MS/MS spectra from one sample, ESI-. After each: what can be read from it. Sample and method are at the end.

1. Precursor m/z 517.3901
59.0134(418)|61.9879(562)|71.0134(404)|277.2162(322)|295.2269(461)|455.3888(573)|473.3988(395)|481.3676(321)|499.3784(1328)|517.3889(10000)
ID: Composition C32H53O5-; not identified further. Estimated probability 1.00. RT 82 s. Collision energy 35.
Fragment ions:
- 59.0134 C2H3O2-
- 71.0134 C3H3O2-
- 277.2162 C18H29O2-
- 295.2269 C18H31O3-
- 473.3988 C31H53O3- (CO2 lost)
- 481.3676 C32H49O3- (2 H2O lost)
- 517.3889 C32H53O5- precursor

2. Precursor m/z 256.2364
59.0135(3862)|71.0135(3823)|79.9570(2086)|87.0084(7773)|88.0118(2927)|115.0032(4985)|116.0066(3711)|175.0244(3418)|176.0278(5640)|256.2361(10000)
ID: Best ion formula, uncertain: C16H31O2-. The selected precursor is its M+1 isotope peak. RT 75 s. Collision energy 35.

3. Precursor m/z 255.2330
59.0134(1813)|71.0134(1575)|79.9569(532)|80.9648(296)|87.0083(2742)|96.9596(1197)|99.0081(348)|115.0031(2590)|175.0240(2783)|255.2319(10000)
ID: Ion C16H31O2-, likely [M-H]- of C16H32O2; structure open. RT 81 s. Collision energy 35.

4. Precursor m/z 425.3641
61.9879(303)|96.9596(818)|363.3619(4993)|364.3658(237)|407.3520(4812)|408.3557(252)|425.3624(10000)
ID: Ion C26H49O4-, likely [M-H]- of C26H50O4; structure open. Likely class: Fatty Acyls. Estimated probability 0.99. RT 79 s. Collision energy 35.
Fragment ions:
- 363.3619 C25H47O- (CH2O3 lost)
- 407.3520 C26H47O3- (H2O lost)
- 425.3624 C26H49O4- precursor
Structure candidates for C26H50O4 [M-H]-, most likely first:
- Hexacosanedioate, O=C(O)CCCCCCCCCCCCCCCCCCCCCCCCC(=O)O: 0.30
- 2,2-bis(6-methylheptyl)decanedioic acid, CC(C)CCCCCC(CCCCCCCC(=O)O)(CCCCCC(C)C)C(=O)O: 0.03
- none of these: 0.67

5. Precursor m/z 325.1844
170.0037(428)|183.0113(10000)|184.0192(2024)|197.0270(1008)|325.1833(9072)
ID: Tentatively 4-dodecan-6-ylbenzenesulfonic acid, CCCCCCC(CCCCC)c1ccc(S(=O)(=O)O)cc1 or a related isomer (C18H30O3S, [M-H]-). Estimated probability 0.52. RT 76 s. Collision energy 35.
Fragment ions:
- 183.0113 C8H7O3S-
- 184.0192 C8H8O3S-•
- 197.0270 C9H9O3S-
- 325.1833 C18H29O3S- precursor
Structure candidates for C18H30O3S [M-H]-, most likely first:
- 4-dodecan-3-ylbenzenesulfonic acid, CCCCCCCCCC(CC)c1ccc(S(=O)(=O)O)cc1: 0.30
- 4-dodecan-2-ylbenzenesulfonic acid, CCCCCCCCCCC(C)c1ccc(S(=O)(=O)O)cc1: 0.09
- 4-dodecan-6-ylbenzenesulfonic acid, CCCCCCC(CCCCC)c1ccc(S(=O)(=O)O)cc1: 0.03
- 4-(4,6,8-trimethylnonan-3-yl)benzenesulfonic acid, CCC(c1ccc(S(=O)(=O)O)cc1)C(C)CC(C)CC(C)C: 0.03
- none of these: 0.55

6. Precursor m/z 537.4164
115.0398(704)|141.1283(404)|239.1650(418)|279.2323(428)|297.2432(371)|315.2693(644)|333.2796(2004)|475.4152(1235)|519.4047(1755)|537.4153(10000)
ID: Ion C32H57O6-, likely [M-H]- of C32H58O6; structure open. RT 83 s. Collision energy 35.

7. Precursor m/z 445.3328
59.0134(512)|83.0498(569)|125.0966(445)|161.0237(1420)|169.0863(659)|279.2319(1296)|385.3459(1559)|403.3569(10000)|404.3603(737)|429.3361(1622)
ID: Best ion formula, uncertain: C28H45O4-. Another ion of the same compound would help confirm this. Much of the strong signal is not assigned to this ion. RT 80 s. Collision energy 35.

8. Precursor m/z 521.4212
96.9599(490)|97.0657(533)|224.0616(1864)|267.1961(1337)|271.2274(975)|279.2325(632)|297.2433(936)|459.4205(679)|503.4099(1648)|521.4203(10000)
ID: Ion C32H57O5-, likely [M-H]- of C32H58O5; structure open. RT 79 s. Collision energy 35.

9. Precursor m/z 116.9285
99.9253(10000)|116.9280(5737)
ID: Likely inorganic or metal-containing ion. A better scan would help confirm this. Estimated probability 0.78. RT 75 s. Collision energy 35.

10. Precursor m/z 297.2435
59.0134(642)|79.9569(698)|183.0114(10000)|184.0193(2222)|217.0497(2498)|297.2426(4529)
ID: Ion C18H33O3-, likely [M-H]- of C18H34O3; structure open. Much of the strong signal is not assigned to this ion. The spectrum may be mixed. RT 73 s. Collision energy 35.

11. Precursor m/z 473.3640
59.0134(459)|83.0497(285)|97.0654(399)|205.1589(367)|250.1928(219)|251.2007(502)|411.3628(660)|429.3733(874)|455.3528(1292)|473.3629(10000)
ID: Composition C30H49O4-; not identified further. RT 77 s. Collision energy 35.

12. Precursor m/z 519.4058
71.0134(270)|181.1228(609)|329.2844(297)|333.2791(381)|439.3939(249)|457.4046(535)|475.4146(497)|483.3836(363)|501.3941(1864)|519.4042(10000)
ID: Composition C32H55O5-; not identified further. RT 82 s. Collision energy 35.

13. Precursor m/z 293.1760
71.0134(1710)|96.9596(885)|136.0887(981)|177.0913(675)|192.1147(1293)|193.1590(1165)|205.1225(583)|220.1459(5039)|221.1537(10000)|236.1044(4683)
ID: Likely CC(C)(C)C1=CC(O)(CCC(=O)O)C=C(C(C)(C)C)C1=O or a close isomer (C17H26O4, [M-H]-). Likely class: Prenol lipids. Estimated probability 0.83. RT 83 s. Collision energy 35.
Fragment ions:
- 71.0134 C3H3O2-
- 177.0913 C11H13O2-
- 192.1147 C12H16O2-•
- 193.1590 C13H21O-
- 205.1225 C13H17O2- (C4H8O2 lost)
- 220.1459 C14H20O2-•
- 221.1537 C14H21O2- (C3H4O2 lost)
- 236.1044 C13H16O4-•
Structure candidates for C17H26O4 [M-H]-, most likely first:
- CC(C)(C)C1=CC(O)(CCC(=O)O)C=C(C(C)(C)C)C1=O: 0.48
- none of these: 0.52

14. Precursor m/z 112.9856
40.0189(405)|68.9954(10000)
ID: Tentatively Trifluoroacetic acid, O=C(O)C(F)(F)F or a related isomer (C2HF3O2, [M-H]-). Estimated probability 0.52. RT 78 s. Collision energy 35.
Fragment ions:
- 68.9954 CF3- (CO2 lost)
Structure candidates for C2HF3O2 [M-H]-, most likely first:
- Trifluoroacetic acid, O=C(O)C(F)(F)F: 0.49
- none of these: 0.51

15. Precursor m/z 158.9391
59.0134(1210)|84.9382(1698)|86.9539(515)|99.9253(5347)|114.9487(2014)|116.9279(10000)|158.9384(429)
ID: Likely inorganic or metal-containing ion. Estimated probability 0.80. RT 78 s. Collision energy 35.

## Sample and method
Organism or sample type: Homo sapiens
Mass spectrometer: Thermo Orbitrap Fusion Lumos Tribrid
Sample metadata: material: bone marrow serum; treatment: CD19 CAR T cell therapy; time: day 28 after CAR T infusion; clinical group: leukemia, short-term responder to CD19 CAR T therapy; method: HILIC negative; sample source: Bone marrow serum
Data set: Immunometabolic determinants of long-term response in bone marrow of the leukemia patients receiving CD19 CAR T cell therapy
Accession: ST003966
